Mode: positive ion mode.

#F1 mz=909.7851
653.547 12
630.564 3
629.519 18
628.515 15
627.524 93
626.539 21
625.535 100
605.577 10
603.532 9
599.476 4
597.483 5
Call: The ion is C57H106NaO6+. This scan alone may not settle the call. Observed at 28.6 min.

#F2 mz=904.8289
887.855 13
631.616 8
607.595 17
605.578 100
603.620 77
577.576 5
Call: Ion formula probably C57H110NO6+. This scan alone may not settle the call. Observed at 28.6 min.

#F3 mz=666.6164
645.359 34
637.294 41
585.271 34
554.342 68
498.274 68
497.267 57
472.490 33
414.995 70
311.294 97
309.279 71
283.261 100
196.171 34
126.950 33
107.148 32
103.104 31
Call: Ion formula probably C45H80NO2+. This scan alone may not settle the call. Observed at 28.7 min.

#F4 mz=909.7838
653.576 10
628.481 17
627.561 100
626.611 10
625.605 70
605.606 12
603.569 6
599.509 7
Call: The ion is C57H106NaO6+. This scan alone may not settle the call. Observed at 28.5 min.

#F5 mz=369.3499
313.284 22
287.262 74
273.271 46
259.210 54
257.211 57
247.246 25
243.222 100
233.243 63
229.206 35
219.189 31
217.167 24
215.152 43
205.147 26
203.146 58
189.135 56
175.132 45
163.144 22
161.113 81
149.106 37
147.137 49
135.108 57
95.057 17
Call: The ion is C27H45+. This scan alone may not settle the call. Some main peaks are unassigned, so the spectrum may be mixed. Observed at 28.6 min.

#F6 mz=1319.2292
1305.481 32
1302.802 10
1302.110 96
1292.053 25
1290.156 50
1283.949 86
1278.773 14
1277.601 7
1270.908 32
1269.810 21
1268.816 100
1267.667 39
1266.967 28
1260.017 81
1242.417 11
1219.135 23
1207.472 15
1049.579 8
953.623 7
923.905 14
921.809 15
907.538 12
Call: The ion is C90H160NO4+. This ion alone may not settle the call. Some main peaks are unassigned, so the spectrum may be mixed. Observed at 28.9 min.

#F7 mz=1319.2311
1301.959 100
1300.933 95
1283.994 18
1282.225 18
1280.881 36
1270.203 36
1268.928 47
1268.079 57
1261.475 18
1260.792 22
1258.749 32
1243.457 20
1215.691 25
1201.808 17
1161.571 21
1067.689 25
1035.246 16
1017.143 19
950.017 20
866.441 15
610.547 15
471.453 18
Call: The ion is C90H160NO4+. This ion alone may not settle the call. Some main peaks are unassigned, so the spectrum may be mixed. Observed at 28.9 min.

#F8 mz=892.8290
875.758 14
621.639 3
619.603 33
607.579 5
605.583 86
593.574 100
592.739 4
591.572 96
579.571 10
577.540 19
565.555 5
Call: Ion formula probably C56H110NO6+. This scan alone may not settle the call. Observed at 28.8 min.

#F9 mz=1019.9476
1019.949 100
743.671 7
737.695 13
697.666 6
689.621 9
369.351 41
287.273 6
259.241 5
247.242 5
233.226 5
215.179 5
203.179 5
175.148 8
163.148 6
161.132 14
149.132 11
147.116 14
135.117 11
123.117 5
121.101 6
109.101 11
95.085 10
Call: C72H123O2+; most likely C72H122O2 as [M+H]+. No structure assigned. This scan alone may not settle the call. Confidence 0.71. Observed at 28.9 min.
Structure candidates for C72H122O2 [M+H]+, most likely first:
CC(C)CCCC(C)C1CCC2C3CC=C4CC(CCCCCCCCC=CCCCCCCCC(=O)OC5CCC6(C)C(=CCC7C6CCC6(C)C(C(C)CCCC(C)C)CCC76)C5)CCC4(C)C3CCC12C (25%)
not listed (75%)

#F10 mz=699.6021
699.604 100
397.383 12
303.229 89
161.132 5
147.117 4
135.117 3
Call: Likely SE 29:1/18:2, CCCCCC=CCC=CCCCCCCCC(=O)OC1CCC2(C)C(=CCC3C2CCC2(C)C(C(C)CCC(CC)C(C)C)CCC32)C1 or a close isomer (C47H80O2, [M+Na]+). Likely class: Steroids and steroid derivatives. Confidence 0.79. Observed at 28.8 min.
Structure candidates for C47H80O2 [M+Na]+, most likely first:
SE 29:1/18:2, CCCCCC=CCC=CCCCCCCCC(=O)OC1CCC2(C)C(=CCC3C2CCC2(C)C(C(C)CCC(CC)C(C)C)CCC32)C1 (79%)
not listed (21%)

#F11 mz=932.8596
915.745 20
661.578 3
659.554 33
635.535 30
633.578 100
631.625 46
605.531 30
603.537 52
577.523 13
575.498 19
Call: The ion is C59H114NO6+. Observed at 29.0 min.

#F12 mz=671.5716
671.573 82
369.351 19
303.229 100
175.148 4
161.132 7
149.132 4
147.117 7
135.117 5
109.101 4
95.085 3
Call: Peaks explained: 369.351 C27H45+, 303.229 C18H32NaO2+, 161.132 C12H17+. Tentatively the lipid CE 18:2 (C45H76O2, [M+Na]+). Confidence 0.58. Observed at 28.6 min.

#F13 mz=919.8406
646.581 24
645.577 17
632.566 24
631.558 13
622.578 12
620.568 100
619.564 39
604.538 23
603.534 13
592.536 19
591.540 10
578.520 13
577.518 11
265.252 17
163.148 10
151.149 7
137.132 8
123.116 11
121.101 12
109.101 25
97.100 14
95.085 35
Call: The ion is C57H111N2O6+. This ion alone may not settle the call. Confidence 0.95. Observed at 28.6 min.

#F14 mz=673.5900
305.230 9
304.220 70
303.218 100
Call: Ion formula probably C45H78NaO2+. This scan alone may not settle the call. Observed at 28.7 min.

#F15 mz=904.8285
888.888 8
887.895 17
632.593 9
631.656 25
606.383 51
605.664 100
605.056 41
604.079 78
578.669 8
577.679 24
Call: Ion formula probably C57H110NO6+. Some main peaks are unassigned, so the spectrum may be mixed. Observed at 28.4 min.

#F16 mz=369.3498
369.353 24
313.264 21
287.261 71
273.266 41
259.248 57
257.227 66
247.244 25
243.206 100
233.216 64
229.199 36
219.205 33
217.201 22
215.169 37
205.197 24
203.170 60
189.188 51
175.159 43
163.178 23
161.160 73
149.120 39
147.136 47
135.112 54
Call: Ion formula probably C27H45+. This scan alone may not settle the call. Some main peaks are unassigned, so the spectrum may be mixed. Observed at 28.8 min.

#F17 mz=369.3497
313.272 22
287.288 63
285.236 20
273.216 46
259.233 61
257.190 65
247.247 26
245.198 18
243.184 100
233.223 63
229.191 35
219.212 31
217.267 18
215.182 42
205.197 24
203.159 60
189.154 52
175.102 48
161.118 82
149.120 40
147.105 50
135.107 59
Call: The ion is C27H45+. This scan alone may not settle the call. Some main peaks are unassigned, so the spectrum may be mixed. Observed at 28.9 min.

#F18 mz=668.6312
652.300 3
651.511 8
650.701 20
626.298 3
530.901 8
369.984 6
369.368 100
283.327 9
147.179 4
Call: The ion is C45H82NO2+. This scan alone may not settle the call. Some main peaks are unassigned, so the spectrum may be mixed. Observed at 29.0 min.

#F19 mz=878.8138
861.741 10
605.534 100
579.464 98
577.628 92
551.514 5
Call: Ion formula probably C55H108NO6+. Likely class: Glycerolipids. This scan alone may not settle the call. Confidence 0.81. Observed at 28.5 min.

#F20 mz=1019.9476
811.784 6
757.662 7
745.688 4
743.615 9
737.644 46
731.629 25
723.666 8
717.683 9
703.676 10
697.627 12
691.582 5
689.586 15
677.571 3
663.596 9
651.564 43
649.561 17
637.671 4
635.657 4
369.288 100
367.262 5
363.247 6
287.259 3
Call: Ion formula probably C72H123O2+. This scan alone may not settle the call. Some main peaks are unassigned, so the spectrum may be mixed. Observed at 28.9 min.

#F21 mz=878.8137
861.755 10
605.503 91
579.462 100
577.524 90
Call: Ion formula probably C55H108NO6+. Some main peaks are unassigned, so the spectrum may be mixed. Observed at 28.6 min.

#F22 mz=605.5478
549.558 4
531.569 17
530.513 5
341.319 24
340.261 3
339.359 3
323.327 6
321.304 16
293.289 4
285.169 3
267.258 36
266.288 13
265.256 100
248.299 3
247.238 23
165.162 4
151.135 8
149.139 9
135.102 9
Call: Peaks explained: 549.558 C37H73O2+, 135.102 C6H15O3+. Ion formula probably C39H73O4+. Observed at 28.5 min.

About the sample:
Species: Homo sapiens
Acquired on: LTQ Velos ETD
Clinical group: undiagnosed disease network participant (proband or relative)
Material: blood plasma
Method: LC-MS/MS lipidomics, positive mode
Study: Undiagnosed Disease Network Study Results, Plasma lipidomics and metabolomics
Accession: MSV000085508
